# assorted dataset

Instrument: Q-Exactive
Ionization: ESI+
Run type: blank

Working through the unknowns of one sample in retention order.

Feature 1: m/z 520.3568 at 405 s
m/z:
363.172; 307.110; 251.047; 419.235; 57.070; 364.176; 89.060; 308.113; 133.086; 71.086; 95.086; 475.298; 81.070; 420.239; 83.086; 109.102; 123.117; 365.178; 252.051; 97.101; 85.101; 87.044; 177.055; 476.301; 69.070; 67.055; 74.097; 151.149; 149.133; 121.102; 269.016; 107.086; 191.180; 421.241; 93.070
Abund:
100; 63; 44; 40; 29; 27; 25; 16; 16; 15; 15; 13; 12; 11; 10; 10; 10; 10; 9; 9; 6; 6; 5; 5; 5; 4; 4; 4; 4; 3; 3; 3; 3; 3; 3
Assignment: Tentatively bis(2,4-ditert-butylphenyl) ethyl phosphate, CCOP(=O)(Oc1ccc(C(C)(C)C)cc1C(C)(C)C)Oc1ccc(C(C)(C)C)cc1C(C)(C)C (C30H47O4P, [M+NH4]+). Confidence 0.62.
Assigned peaks: 57.070: C4H9+; 67.055: C5H7+; 69.070: C5H9+; 71.086: C5H11+; 81.070: C6H9+; 83.086: C6H11+; 85.101: C6H13+; 95.086: C7H11+; 97.101: C7H13+; 109.102: C8H13+; 123.117: C9H15+; 151.149: C11H19+; 251.047: C12H12O4P+; 307.110: C16H20O4P+; 363.172: C20H28O4P+; 419.235: C24H36O4P+; 475.298: C28H44O4P+ (C2H7N lost)
Chance of each structure for C30H47O4P [M+NH4]+: bis(2,4-ditert-butylphenyl) ethyl phosphate, CCOP(=O)(Oc1ccc(C(C)(C)C)cc1C(C)(C)C)Oc1ccc(C(C)(C)C)cc1C(C)(C)C (62%); something else (38%)

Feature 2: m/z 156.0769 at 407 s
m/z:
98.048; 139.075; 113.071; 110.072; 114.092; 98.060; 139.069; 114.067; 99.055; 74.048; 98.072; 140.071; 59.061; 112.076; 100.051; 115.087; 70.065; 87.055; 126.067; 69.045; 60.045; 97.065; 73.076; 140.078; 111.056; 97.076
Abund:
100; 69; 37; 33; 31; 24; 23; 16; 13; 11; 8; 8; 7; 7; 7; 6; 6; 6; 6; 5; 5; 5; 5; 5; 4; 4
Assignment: Likely formula C6H9N3O2 ([M+H]+, ion C6H10N3O2+). Confidence 0.71.
Assigned peaks: 59.061: C2H7N2+ (C4H3NO2 lost); 60.045: C2H6NO+ (C4H4N2O lost); 69.045: C3H5N2+ (C3H5NO2 lost); 70.065: C4H8N+ (C2H2N2O2 lost); 73.076: C3H9N2+ (C3HNO2 lost); 87.055: C3H7N2O+ (C3H3NO lost); 97.076: C5H9N2+ (CHNO2 lost); 98.060: C5H8NO+ (CH2N2O lost); 98.072: C4H8N3+ (C2H2O2 lost); 99.055: C4H7N2O+ (C2H3NO lost); 100.051: C3H6N3O+ (C3H4O lost); 110.072: C5H8N3+ (CH2O2 lost); 111.056: C5H7N2O+ (CH3NO lost); 113.071: C5H9N2O+ (HNCO lost); 114.067: C4H8N3O+ (C2H2O lost); 126.067: C5H8N3O+ (CH2O lost); 139.075: C6H9N3O+•

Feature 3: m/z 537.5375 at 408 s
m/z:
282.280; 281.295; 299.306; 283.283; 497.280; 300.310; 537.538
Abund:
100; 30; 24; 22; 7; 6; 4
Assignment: [M+H]+ of C34H68N2O2; a weak lead is N-[2-(hexadecanoylamino)ethyl]hexadecanamide, CCCCCCCCCCCCCCCC(=O)NCCNC(=O)CCCCCCCCCCCCCCC or something close to it. Confidence 0.68.
Assigned peaks: 281.295: C18H37N2+; 282.280: C18H36NO+; 299.306: C18H39N2O+; 537.538: C34H69N2O2+ precursor
Chance of each structure for C34H68N2O2 [M+H]+: N-[2-(hexadecanoylamino)ethyl]hexadecanamide, CCCCCCCCCCCCCCCC(=O)NCCNC(=O)CCCCCCCCCCCCCCC (68%); something else (32%)

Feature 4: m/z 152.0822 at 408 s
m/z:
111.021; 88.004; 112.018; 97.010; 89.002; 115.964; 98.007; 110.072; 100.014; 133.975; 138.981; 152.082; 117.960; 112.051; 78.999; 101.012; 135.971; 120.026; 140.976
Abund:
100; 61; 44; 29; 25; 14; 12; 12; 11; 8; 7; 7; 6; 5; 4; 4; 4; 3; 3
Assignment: Best ion formula, uncertain: C7H10N3O+. This scan alone may not settle the call. Much of the strong signal is not assigned to this ion.

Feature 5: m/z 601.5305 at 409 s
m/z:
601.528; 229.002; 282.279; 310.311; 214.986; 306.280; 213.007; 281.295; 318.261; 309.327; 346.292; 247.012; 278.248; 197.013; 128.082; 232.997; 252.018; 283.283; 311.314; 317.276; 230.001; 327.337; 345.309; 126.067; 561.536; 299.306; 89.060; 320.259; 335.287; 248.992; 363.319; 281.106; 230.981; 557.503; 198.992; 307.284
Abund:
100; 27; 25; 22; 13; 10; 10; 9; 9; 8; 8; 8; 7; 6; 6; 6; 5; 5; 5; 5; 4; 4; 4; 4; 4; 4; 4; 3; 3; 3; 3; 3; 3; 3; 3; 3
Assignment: Best ion formula, uncertain: C36H70N2NaO3+. This ion alone may not settle the call.

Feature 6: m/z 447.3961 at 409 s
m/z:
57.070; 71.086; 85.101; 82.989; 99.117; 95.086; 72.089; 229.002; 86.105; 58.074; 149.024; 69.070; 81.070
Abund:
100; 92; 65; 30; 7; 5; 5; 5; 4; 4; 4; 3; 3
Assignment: Likely formula C26H55O3P ([M+H]+, ion C26H56O3P+). Confidence 0.87.
Assigned peaks: 57.070: C4H9+; 71.086: C5H11+; 82.989: H4O3P+; 85.101: C6H13+; 95.086: C7H11+; 99.117: C7H15+
Chance of each structure for C26H55O3P [M+H]+: ditridecyl hydrogen phosphite, CCCCCCCCCCCCCOP(O)OCCCCCCCCCCCCC (30%); bis(11-methyldodecyl) hydrogen phosphite, CC(C)CCCCCCCCCCOP(O)OCCCCCCCCCCC(C)C (7%); octyl bis(3,5,5-trimethylhexyl) phosphite, CCCCCCCCOP(OCCC(C)CC(C)(C)C)OCCC(C)CC(C)(C)C (4%); decyl dioctyl phosphite, CCCCCCCCCCOP(OCCCCCCCC)OCCCCCCCC (4%); CC(C)CCCCCCCOP(OCCCCCC(C)C)OCCCCCC(C)C (in silico) (3%); something else (52%)

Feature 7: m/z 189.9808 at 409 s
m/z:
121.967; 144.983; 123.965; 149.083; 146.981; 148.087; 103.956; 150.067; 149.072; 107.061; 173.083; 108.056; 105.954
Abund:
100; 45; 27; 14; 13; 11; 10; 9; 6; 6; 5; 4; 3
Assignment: Formula candidates: C5H4NO5S+, score 0.11.

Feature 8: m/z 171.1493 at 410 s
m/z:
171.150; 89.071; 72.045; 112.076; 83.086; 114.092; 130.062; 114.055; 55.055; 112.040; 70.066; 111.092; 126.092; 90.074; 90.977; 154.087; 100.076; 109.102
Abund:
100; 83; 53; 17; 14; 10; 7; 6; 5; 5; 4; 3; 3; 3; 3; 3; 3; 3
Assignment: Likely formula C9H18N2O ([M+H]+, ion C9H19N2O+). Confidence 0.87.
Assigned peaks: 55.055: C4H7+; 70.066: C4H8N+; 72.045: C3H6NO+ (C6H13N lost); 83.086: C6H11+ (C3H8N2O lost); 89.071: C3H9N2O+ (C6H10 lost); 111.092: C6H11N2+ (C3H8O lost); 112.076: C6H10NO+ (C3H9N lost); 114.092: C6H12NO+ (C3H7N lost); 171.150: C9H19N2O+ precursor
Chance of each structure for C9H18N2O [M+H]+: 3-Cyclohexyl-1,1-dimethylurea, CN(C)C(=O)NC1CCCCC1 (27%); something else (73%)

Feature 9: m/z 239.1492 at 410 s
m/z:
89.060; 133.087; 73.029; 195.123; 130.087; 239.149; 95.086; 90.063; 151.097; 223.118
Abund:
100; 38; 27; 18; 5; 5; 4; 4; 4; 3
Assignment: [M+H]+ of C10H22O6, probably pentaethylene glycol, OCCOCCOCCOCCOCCO. Class: Organooxygen compounds. Confidence 0.87.
Assigned peaks: 73.029: C3H5O2+; 89.060: C4H9O2+; 133.087: C6H13O3+; 195.123: C8H19O5+ (C2H4O lost); 239.149: C10H23O6+ precursor
Chance of each structure for C10H22O6 [M+H]+: pentaethylene glycol, OCCOCCOCCOCCOCCO (87%); something else (13%)

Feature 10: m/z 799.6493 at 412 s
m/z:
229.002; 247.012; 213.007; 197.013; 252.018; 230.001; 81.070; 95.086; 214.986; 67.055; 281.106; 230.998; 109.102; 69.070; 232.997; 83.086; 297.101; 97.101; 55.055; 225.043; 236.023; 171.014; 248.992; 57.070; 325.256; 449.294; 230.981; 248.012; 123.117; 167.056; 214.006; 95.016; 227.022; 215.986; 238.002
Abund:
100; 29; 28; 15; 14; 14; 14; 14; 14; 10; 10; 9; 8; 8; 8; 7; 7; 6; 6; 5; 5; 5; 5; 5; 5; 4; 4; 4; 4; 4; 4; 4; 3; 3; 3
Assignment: By mass alone: 109.102 C8H13+, 97.101 C7H13+, 95.086 C7H11+, 83.086 C6H11+, 81.070 C6H9+, 69.070 C5H9+, 67.055 C5H7+, 57.070 C4H9+, 55.055 C4H7+.

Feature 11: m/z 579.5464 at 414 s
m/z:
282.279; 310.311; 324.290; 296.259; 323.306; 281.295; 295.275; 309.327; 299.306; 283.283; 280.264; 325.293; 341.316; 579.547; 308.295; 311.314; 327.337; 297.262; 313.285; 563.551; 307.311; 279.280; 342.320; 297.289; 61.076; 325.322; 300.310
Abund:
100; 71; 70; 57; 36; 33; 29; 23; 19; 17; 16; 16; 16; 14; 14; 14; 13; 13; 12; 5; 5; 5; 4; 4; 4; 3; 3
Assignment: Likely formula C36H70N2O3 ([M+H]+, ion C36H71N2O3+). Confidence 0.83.
Assigned peaks: 279.280: C18H35N2+; 280.264: C18H34NO+; 281.295: C18H37N2+; 282.279: C18H36NO+; 295.275: C18H35N2O+; 296.259: C18H34NO2+; 299.306: C18H39N2O+; 307.311: C20H39N2+; 308.295: C20H38NO+; 309.327: C20H41N2+; 310.311: C20H40NO+; 313.285: C18H37N2O2+; 323.306: C20H39N2O+; 324.290: C20H38NO2+; 327.337: C20H43N2O+; 341.316: C20H41N2O2+; 579.547: C36H71N2O3+ precursor
Chance of each structure for C36H70N2O3 [M+H]+: CCCCCCCCCCCCCCCC(=O)NCCN(C(C)=O)C(=O)CCCCCCCCCCCCCCC (in silico) (13%); CCCCCCCCCCCCCCCC(=O)N(CCNC(C)=O)C(=O)CCCCCCCCCCCCCCC (in silico) (3%); something else (84%)

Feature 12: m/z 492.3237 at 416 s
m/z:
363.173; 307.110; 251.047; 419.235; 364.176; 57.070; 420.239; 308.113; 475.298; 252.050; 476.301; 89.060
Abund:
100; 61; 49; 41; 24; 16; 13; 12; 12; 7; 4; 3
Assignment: Tentatively bis(2,4-ditert-butylphenyl) hydrogen phosphate, CC(C)(C)c1ccc(OP(=O)(O)Oc2ccc(C(C)(C)C)cc2C(C)(C)C)c(C(C)(C)C)c1 (C28H43O4P, [M+NH4]+). Class: Organic phosphoric acids and derivatives. Confidence 0.64.
Assigned peaks: 57.070: C4H9+; 251.047: C12H12O4P+; 307.110: C16H20O4P+; 363.173: C20H28O4P+; 419.235: C24H36O4P+ (C4H11N lost); 475.298: C28H44O4P+ (NH3 lost)
Chance of each structure for C28H43O4P [M+NH4]+: bis(2,4-ditert-butylphenyl) hydrogen phosphate, CC(C)(C)c1ccc(OP(=O)(O)Oc2ccc(C(C)(C)C)cc2C(C)(C)C)c(C(C)(C)C)c1 (64%); bis(2,6-ditert-butylphenyl) hydrogen phosphate, CC(C)(C)c1cccc(C(C)(C)C)c1OP(=O)(O)Oc1c(C(C)(C)C)cccc1C(C)(C)C (4%); bis(3,5-ditert-butylphenyl) hydrogen phosphate, CC(C)(C)c1cc(OP(=O)(O)Oc2cc(C(C)(C)C)cc(C(C)(C)C)c2)cc(C(C)(C)C)c1 (3%); something else (29%)

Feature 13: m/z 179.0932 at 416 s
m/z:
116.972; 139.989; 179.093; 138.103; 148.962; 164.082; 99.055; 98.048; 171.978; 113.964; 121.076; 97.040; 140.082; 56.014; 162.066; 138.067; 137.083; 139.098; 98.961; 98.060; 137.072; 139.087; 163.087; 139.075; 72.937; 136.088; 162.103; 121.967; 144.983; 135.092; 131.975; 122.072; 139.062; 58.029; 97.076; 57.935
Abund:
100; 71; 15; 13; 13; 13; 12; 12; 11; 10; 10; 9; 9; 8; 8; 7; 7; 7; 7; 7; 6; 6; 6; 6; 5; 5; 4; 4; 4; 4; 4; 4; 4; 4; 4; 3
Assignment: Best ion formula, uncertain: C8H11N4O+. The call may need more than this one scan. Much of the strong signal is not assigned to this ion.

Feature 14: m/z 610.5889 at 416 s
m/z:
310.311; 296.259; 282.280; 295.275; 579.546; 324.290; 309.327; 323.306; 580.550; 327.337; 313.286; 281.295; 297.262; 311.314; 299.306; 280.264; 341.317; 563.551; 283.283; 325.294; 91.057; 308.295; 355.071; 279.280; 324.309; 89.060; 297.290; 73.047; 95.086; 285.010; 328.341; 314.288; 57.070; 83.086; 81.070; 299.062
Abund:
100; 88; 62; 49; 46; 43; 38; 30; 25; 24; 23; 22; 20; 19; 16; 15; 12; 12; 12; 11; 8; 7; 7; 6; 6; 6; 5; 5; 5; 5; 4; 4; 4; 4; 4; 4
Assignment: Losses from the precursor: CH5N to 579.546. By mass alone: 89.060 C4H9O2+. Formula candidates: C37H76N3O3+, score 0.17.

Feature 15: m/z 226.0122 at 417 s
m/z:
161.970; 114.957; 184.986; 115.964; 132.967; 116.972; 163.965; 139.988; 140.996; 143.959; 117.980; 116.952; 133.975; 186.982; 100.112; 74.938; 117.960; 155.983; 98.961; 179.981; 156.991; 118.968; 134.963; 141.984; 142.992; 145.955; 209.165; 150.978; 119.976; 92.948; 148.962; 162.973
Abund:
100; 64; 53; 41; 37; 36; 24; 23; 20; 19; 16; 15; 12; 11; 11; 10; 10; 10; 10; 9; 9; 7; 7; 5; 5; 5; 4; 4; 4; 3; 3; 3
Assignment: Likely inorganic or metal-containing ion. Confidence 0.80.

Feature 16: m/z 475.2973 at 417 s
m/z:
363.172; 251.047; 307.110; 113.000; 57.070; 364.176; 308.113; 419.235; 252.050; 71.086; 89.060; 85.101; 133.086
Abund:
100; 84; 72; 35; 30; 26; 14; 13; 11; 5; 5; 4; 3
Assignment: Likely formula C28H43O4P ([M+H]+, ion C28H44O4P+). Class: Organic phosphoric acids and derivatives. Confidence 0.88.
Assigned peaks: 57.070: C4H9+; 71.086: C5H11+; 85.101: C6H13+; 113.000: CH6O4P+; 251.047: C12H12O4P+; 307.110: C16H20O4P+; 363.172: C20H28O4P+; 419.235: C24H36O4P+ (C4H8 lost)
Chance of each structure for C28H43O4P [M+H]+: bis(2,4-ditert-butylphenyl) hydrogen phosphate, CC(C)(C)c1ccc(OP(=O)(O)Oc2ccc(C(C)(C)C)cc2C(C)(C)C)c(C(C)(C)C)c1 (30%); bis(2,6-ditert-butylphenyl) hydrogen phosphate, CC(C)(C)c1cccc(C(C)(C)C)c1OP(=O)(O)Oc1c(C(C)(C)C)cccc1C(C)(C)C (7%); CC(C)(C)CC(C)(C)c1ccc(OP(=O)(O)Oc2ccc(C(C)(C)CC(C)(C)C)cc2)cc1 (4%); bis(3,5-ditert-butylphenyl) hydrogen phosphate, CC(C)(C)c1cc(OP(=O)(O)Oc2cc(C(C)(C)C)cc(C(C)(C)C)c2)cc(C(C)(C)C)c1 (3%); something else (56%)
